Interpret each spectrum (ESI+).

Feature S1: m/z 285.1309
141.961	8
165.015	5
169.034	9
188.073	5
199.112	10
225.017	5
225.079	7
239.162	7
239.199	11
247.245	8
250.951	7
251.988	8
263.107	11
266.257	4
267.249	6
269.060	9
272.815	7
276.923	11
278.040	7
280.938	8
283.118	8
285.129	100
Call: Best ion formula, uncertain: C12H22NaO6+. Another ion of the same compound would help confirm this. Eluted at 2.8 min.

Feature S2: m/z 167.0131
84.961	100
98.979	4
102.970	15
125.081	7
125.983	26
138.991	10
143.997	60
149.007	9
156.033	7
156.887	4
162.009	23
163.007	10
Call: Reads as inorganic or metal-containing ion. Eluted at 2.9 min.

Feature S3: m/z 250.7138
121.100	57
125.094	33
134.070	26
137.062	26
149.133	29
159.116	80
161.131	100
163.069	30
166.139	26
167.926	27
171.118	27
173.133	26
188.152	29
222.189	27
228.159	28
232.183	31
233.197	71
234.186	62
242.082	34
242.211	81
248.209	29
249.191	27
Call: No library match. No confident formula. Eluted at 3.0 min.

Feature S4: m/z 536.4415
173.137	3
225.077	3
228.031	2
327.087	2
363.977	2
385.206	2
390.450	2
401.187	2
405.284	2
412.318	2 C22H42N3O4+
430.328	2
431.342	2
448.342	31 C27H46NO4+ loss of C4H12N2
449.345	9
459.972	2
461.189	2
476.958	2
498.204	2
519.418	14 C31H55N2O4+ loss of NH3
520.427	6 C31H56N2O4+•
526.994	2
536.441	100 C31H58N3O4+ (precursor)
Call: Ion C31H58N3O4+, likely [M+H]+ of C31H57N3O4; structure open. Class: Steroids and steroid derivatives. Eluted at 3.0 min.

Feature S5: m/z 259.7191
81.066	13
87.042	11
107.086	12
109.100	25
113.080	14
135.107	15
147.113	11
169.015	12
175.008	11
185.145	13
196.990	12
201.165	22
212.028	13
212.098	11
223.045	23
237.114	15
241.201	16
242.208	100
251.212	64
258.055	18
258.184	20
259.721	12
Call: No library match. No confident formula. Eluted at 3.0 min.

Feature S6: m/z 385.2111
121.065	8 C8H9O+
149.059	14 C9H9O2+
219.152	4
220.133	52 C13H18NO2+
221.135	3
237.157	27
238.158	5
248.123	3
278.216	3
300.917	3
311.034	2
317.107	3
332.210	2
336.221	2
364.030	3
366.217	3
367.200	2 C22H27N2O3+ loss of H2O
374.738	2
383.127	2
383.175	3
383.281	2
385.211	100 C22H29N2O4+ (precursor)
Call: Best ion formula, uncertain: C22H29N2O4+. This scan alone may not settle the call. Eluted at 3.2 min.

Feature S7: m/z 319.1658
84.082	12 C5H10N+
114.064	13
124.083	16
142.062	16
148.077	49 C9H10NO+
166.086	100 C9H12NO2+
194.082	68 C10H12NO3+
196.855	15
197.069	16 C9H11NO4+•
235.964	17
270.004	12
272.181	13
273.160	27 C16H21N2O2+ loss of CH2O2
278.750	18
291.179	20
296.078	16
300.190	14
301.153	39 C17H21N2O3+ loss of H2O
303.256	20
303.289	17
317.098	20
319.163	60 C17H23N2O4+ (precursor)
Call: Ion C17H23N2O4+, likely [M+H]+ of C17H22N2O4; structure open. Eluted at 3.2 min.
Structure candidates for C17H22N2O4 [M+H]+, most likely first: CCc1c(Cc2[nH]c(C(=O)O)c(C)c2CC)[nH]c(C(=O)O)c1C (15%); something else (85%)

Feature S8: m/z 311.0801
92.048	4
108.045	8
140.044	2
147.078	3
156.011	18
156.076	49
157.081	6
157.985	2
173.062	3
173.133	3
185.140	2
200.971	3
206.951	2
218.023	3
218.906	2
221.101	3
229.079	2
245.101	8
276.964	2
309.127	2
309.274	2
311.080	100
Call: The ion is C12H15N4O4S+. This scan alone may not settle the call. Eluted at 3.3 min.

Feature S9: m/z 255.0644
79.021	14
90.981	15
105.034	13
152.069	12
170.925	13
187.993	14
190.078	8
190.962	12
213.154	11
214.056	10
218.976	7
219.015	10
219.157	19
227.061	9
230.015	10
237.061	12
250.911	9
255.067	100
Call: The ion is C15H11O4+. This scan alone may not settle the call. Eluted at 3.3 min.

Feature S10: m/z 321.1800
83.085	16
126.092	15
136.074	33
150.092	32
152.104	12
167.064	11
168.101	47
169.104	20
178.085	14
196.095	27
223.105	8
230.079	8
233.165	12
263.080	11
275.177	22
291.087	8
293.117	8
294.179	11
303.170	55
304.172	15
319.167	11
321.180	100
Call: The ion is C17H25N2O4+. This scan alone may not settle the call. Eluted at 3.4 min.

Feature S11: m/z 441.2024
95.085	10 C7H11+
117.034	18 C8H5O+
117.082	9
145.030	27
177.055	100 C10H9O3+
211.021	10
234.071	12
265.161	16 C19H21O+
266.182	9
272.108	10
300.993	11
326.167	10
335.090	10
377.233	9
390.987	10
396.192	12
399.127	16
402.912	9
412.000	14
415.256	10
416.038	9
441.196	37
Call: [M+H]+ of C24H28N2O6; probably Diferuloyl putrescine, COc1cc(C=CC(=O)NCCCCNC(=O)C=Cc2ccc(O)c(OC)c2)ccc1O or a near isomer. Class: Cinnamic acids and derivatives. Eluted at 3.4 min.
Structure candidates for C24H28N2O6 [M+H]+, most likely first: Diferuloyl putrescine, COc1cc(C=CC(=O)NCCCCNC(=O)C=Cc2ccc(O)c(OC)c2)ccc1O (43%); COc1ccc(C=CC(=O)NCCCCNC(=O)C=Cc2ccc(OC)c(O)c2)cc1O (11%); something else (46%)

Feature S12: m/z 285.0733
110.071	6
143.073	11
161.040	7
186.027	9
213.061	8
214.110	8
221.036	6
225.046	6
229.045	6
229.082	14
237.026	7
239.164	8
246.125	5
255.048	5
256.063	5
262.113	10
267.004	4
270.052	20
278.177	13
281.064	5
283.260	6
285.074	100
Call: Best ion formula, uncertain: C14H14NaO5+. This scan alone may not settle the call. Eluted at 3.5 min.

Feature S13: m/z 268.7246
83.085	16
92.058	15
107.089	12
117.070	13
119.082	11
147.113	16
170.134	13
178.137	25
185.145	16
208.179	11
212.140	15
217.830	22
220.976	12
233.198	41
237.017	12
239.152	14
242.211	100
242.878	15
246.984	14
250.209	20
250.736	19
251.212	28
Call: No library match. No confident formula. Eluted at 3.6 min.

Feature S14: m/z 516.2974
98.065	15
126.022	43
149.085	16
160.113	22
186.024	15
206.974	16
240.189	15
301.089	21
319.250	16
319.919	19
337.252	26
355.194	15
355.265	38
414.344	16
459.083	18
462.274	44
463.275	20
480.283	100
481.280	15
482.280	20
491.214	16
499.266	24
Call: The ion is C26H46NO7S+. Eluted at 3.6 min.

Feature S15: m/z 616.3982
144.894	4
157.991	4 C5H4NO3S+
238.171	4
241.178	4
394.309	8
408.735	4
411.345	4 C25H47O4+
412.328	4 C24H46NO2S+
463.365	4
487.579	4
500.423	14 C28H58N3O2S+
501.421	8
518.433	85 C31H56N3O3+ loss of H2O4S
519.435	43
520.432	5
536.367	7 C29H50N3O6+ loss of C2H8OS
536.444	70 C31H58N3O4+ loss of SO3
537.446	33
538.440	5
573.247	5
597.456	5
616.396	100 C31H58N3O7S+ (precursor)
Call: Ion C31H58N3O7S+, likely [M+H]+ of C31H57N3O7S; structure open. Eluted at 3.6 min.
Structure candidates for C31H57N3O7S [M+H]+, most likely first: CC(CCC(=O)NCCCCNCCCN)C1CCC2C3C(O)CC4CC(OS(=O)(=O)O)CCC4(C)C3CC(O)C12C (in silico) (7%); CC(CCC(=O)NCCCNCCCCN)C1CCC2C3C(O)CC4CC(OS(=O)(=O)O)CCC4(C)C3CC(O)C12C (in silico) (7%); something else (86%)

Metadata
Source: Mus musculus
MS platform: maXis
Material: feces
Study: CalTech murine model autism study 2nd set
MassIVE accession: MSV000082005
